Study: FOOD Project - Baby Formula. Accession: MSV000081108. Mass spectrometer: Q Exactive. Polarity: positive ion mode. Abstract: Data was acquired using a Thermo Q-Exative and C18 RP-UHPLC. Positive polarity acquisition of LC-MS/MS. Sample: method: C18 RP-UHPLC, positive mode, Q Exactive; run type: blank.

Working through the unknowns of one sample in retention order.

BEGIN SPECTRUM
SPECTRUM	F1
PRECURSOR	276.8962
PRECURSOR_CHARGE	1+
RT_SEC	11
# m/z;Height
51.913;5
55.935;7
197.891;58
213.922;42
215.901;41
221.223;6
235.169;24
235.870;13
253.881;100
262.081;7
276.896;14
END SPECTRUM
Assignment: Likely inorganic or metal-containing ion.

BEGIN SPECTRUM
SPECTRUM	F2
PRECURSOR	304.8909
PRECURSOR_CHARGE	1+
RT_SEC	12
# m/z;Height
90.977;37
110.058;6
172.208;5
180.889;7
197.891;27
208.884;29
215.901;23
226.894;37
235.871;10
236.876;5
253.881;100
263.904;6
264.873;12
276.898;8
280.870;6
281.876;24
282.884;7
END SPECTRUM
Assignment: Likely inorganic or metal-containing ion.

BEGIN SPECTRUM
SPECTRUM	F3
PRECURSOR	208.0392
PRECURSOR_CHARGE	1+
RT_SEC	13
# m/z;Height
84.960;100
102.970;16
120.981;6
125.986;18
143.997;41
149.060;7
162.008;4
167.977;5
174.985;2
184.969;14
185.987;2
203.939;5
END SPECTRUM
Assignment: Likely calcium adduct ion: CaC7H10N3O2+.

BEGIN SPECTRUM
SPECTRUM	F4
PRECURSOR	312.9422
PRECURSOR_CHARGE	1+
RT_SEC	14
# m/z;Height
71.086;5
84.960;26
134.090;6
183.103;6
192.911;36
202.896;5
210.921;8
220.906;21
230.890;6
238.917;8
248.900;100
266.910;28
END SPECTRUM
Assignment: Likely inorganic or metal-containing ion.

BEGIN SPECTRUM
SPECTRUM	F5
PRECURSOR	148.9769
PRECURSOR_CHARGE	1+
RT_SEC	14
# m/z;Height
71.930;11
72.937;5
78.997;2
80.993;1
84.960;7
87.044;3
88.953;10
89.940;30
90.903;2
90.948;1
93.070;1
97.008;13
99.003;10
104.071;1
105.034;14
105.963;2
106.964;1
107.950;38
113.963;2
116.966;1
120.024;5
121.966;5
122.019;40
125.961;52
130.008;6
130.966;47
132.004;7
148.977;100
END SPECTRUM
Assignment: Likely iron adduct ion: FeC2H7NO3+.

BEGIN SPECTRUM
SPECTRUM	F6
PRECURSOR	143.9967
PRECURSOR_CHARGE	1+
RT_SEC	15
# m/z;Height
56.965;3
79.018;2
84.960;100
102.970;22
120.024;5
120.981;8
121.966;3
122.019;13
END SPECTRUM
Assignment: Likely inorganic or metal-containing ion.

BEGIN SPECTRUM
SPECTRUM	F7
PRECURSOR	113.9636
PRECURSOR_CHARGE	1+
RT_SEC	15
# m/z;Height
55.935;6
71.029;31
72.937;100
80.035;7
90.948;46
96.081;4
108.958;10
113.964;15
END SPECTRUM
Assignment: Likely iron adduct ion: FeC2H4NO+.

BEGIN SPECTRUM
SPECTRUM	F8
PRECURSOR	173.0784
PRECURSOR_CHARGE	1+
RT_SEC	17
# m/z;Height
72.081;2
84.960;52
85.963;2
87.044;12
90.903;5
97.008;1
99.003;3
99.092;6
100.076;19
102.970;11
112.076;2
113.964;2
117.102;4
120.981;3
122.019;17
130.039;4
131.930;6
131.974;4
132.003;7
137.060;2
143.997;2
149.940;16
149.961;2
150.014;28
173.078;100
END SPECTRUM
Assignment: Ion formula probably C6H14NaO4+. The call may need more than this one scan. Much of the strong signal is not assigned to this ion.
